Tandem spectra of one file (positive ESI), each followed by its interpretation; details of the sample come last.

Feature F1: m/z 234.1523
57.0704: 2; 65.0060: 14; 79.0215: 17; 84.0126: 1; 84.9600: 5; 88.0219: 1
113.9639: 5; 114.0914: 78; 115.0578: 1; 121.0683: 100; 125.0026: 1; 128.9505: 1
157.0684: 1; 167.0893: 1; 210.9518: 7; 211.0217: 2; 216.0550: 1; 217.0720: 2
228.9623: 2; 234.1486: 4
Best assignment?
Ranked ion formulas (unconfirmed): C11H24NO2S+, score 0.82. If right, neutral C11H23NO2S, [M+H]+. If C11H24NO2S+: assigned ions: 121.0683 C5H13OS+, 114.0914 C6H12NO+, 79.0215 C2H7OS+, 65.0060 CH5OS+. Eluted at 57 s.

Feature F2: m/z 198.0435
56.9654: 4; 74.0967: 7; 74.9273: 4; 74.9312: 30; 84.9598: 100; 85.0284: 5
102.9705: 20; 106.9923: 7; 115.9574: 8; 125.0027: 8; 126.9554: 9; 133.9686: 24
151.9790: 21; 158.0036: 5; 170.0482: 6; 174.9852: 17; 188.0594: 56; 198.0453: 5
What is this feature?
Reads as calcium adduct ion (CaC7H12NO3+). Eluted at 59 s.

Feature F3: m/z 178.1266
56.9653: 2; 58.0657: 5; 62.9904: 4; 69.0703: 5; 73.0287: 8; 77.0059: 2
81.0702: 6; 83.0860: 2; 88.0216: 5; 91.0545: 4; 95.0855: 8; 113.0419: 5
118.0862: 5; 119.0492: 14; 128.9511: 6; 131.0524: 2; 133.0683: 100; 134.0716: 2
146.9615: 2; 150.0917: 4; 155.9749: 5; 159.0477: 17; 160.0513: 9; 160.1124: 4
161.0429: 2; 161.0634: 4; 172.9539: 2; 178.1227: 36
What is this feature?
Ranked ion formulas (unconfirmed): C8H20NOS+, score 0.35. Mass differences fit C2H7N to 133.0683. Fragments with one fitting formula: 58.0657 C3H8N+. Eluted at 48 s.

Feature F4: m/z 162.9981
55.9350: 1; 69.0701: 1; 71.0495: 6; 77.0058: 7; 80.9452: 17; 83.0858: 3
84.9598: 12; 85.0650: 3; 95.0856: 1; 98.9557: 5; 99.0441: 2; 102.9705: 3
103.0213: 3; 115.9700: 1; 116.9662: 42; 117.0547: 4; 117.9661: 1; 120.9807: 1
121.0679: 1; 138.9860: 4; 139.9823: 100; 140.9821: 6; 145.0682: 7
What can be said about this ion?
Reads as inorganic or metal-containing ion. Eluted at 53 s.

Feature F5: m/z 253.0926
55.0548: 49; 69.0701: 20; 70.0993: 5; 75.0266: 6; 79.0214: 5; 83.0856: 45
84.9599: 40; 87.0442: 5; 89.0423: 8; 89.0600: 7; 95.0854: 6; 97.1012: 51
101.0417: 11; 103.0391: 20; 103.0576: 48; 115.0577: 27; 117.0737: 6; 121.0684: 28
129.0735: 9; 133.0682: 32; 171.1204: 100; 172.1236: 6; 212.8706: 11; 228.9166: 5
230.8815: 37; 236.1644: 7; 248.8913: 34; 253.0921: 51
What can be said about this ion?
Ranked ion formulas (unconfirmed): C10H21O3S2+, score 0.28. Fragments with one fitting formula: 103.0391 C4H7O3+, 89.0600 C4H9O2+, 87.0442 C4H7O2+, 55.0548 C4H7+. Eluted at 49 s.

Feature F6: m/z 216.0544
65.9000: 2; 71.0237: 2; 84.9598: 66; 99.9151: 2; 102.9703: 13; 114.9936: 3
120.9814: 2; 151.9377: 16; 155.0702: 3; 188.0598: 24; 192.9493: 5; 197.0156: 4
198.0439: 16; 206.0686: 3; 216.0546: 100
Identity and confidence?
Reads as calcium adduct ion (CaC7H14NO4+). Eluted at 58 s.

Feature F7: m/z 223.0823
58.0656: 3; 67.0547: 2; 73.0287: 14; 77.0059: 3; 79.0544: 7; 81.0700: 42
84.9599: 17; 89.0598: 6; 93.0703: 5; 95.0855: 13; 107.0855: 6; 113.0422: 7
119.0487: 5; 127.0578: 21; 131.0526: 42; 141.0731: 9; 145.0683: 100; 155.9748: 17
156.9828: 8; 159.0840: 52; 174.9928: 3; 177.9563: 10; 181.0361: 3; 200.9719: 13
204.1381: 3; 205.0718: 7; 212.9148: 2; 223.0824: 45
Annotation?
Tentative composition C9H19O2S2+. Eluted at 52 s.
Assigned peaks: 73.0287 = C3H5O2+; 79.0544 = C6H7+; 81.0700 = C6H9+; 93.0703 = C7H9+; 95.0855 = C7H11+; 107.0855 = C8H11+; 113.0422 = C6H9S+; 127.0578 = C7H11S+; 131.0526 = C6H11OS+; 141.0731 = C8H13S+; 145.0683 = C7H13OS+; 159.0840 = C8H15OS+; 205.0718 = C9H17OS2+; 223.0824 = C9H19O2S2+ (precursor)

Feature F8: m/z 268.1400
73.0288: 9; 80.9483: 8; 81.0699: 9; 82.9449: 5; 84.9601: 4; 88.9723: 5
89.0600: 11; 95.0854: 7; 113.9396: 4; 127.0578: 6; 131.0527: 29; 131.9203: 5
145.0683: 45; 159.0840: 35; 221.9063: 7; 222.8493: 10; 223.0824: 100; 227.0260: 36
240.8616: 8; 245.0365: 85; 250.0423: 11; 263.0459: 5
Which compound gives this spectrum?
Mass differences fit C2H7N to 223.0824. Fragments with one fitting formula: 95.0854 C7H11+, 89.0600 C4H9O2+, 73.0288 C3H5O2+. Eluted at 52 s.

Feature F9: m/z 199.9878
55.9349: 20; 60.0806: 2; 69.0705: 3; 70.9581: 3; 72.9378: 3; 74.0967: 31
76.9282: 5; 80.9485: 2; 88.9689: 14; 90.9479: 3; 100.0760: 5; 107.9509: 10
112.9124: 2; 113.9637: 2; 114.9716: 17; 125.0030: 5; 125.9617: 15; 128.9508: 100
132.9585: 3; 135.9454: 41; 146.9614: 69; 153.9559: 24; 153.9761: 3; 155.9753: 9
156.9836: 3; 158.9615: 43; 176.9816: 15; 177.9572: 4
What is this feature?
Reads as inorganic or metal-containing ion. Eluted at 51 s.

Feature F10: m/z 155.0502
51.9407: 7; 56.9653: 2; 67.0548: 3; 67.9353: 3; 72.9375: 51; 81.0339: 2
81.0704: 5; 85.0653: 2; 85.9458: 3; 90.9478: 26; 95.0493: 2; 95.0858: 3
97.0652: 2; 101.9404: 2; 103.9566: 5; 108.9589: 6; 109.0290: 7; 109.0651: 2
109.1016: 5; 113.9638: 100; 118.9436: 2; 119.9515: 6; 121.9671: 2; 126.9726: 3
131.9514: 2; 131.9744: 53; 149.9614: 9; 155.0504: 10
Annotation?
The ion is C6H12NaOS+. Another ion of the same compound would help confirm this. Much of the strong signal is not assigned to this ion. Eluted at 50 s.

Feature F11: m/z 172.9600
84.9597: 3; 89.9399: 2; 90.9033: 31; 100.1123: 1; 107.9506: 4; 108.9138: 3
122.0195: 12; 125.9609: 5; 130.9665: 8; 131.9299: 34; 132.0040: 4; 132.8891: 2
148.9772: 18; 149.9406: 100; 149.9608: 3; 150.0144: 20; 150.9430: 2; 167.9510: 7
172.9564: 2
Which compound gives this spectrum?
Reads as inorganic or metal-containing ion. Eluted at 55 s.

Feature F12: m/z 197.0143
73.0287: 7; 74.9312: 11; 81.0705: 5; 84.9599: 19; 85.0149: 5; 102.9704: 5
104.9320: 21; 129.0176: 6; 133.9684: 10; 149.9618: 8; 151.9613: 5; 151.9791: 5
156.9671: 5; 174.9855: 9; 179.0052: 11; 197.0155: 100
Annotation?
Not annotated. Eluted at 56 s.

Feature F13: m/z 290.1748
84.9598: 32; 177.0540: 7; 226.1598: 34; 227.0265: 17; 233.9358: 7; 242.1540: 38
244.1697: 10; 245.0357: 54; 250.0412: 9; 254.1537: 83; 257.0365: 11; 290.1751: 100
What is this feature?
Tentative composition C17H24NO3+. This scan alone may not settle the call. Eluted at 51 s.
Assigned peaks: 177.0540 = C10H9O3+; 226.1598 = C16H20N+; 242.1540 = C16H20NO+; 244.1697 = C16H22NO+; 254.1537 = C17H20NO+; 290.1751 = C17H24NO3+ (precursor)

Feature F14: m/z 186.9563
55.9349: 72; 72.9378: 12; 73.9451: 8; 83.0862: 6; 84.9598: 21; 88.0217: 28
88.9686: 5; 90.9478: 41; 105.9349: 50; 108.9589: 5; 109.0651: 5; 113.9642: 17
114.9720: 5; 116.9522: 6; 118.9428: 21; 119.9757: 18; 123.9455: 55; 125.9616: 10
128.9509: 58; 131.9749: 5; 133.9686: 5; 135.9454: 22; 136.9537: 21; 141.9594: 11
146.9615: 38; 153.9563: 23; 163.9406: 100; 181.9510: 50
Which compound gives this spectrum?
Reads as inorganic or metal-containing ion. Eluted at 49 s.

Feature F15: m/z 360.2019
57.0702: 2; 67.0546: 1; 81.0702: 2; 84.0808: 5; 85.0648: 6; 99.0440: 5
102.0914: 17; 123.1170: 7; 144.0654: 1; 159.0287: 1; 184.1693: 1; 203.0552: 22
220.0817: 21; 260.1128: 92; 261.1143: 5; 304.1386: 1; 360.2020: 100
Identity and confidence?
Likely formula C17H29NO7 ([M+H]+, ion C17H30NO7+). This scan alone may not settle the call. Eluted at 53 s.
Assigned peaks: 84.0808 = C5H10N+; 85.0648 = C5H9O+; 99.0440 = C5H7O2+; 102.0914 = C5H12NO+; 123.1170 = C9H15+; 203.0552 = C8H11O6+; 220.0817 = C8H14NO6+; 260.1128 = C11H18NO6+; 360.2020 = C17H30NO7+ (precursor)
Candidates for C17H29NO7 [M+H]+, with the chance of each: CC1(C)CC(OC(=O)CC(CC(=O)O)C(=O)O)CC(C)(C)N1CCO (in silico) (11%); something else (89%)

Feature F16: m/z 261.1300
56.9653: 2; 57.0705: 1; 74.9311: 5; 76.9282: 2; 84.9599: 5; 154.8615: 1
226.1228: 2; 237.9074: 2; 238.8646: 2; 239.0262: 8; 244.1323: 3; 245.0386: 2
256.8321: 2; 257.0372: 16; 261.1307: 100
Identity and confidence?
The ion is C10H22NaO6+. Another ion of the same compound would help confirm this. Eluted at 51 s.

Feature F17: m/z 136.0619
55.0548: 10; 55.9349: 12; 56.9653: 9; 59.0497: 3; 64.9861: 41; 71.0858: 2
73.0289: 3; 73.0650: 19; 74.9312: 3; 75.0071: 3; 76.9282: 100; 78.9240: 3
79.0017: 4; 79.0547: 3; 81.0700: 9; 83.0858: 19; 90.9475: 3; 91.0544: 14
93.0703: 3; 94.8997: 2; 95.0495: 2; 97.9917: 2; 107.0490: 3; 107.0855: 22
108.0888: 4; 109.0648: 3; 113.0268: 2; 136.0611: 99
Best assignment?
Tentative composition C5H6N5+. This scan alone may not settle the call. Eluted at 51 s.

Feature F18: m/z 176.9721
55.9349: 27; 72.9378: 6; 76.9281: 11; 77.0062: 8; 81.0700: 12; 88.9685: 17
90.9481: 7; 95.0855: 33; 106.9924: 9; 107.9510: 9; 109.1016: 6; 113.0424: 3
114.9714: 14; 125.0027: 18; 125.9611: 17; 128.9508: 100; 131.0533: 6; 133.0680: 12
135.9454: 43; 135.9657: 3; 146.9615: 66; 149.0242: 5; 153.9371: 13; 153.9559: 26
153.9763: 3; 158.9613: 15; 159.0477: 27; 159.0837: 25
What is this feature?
Reads as inorganic or metal-containing ion. Eluted at 51 s.

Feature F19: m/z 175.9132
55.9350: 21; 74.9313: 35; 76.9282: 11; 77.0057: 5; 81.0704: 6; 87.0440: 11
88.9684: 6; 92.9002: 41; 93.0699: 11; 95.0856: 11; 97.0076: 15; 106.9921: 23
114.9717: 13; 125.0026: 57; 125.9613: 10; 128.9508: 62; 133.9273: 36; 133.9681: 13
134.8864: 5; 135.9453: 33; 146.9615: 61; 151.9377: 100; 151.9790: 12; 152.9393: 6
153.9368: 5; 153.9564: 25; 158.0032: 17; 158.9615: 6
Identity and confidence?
Reads as inorganic or metal-containing ion. Eluted at 56 s.

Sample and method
Source given for the study: environmental samples
MS platform: Q Exactive
Preparation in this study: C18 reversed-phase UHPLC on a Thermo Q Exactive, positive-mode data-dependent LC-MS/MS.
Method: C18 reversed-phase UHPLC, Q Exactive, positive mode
Study: EMP 500 Metabolomics
MassIVE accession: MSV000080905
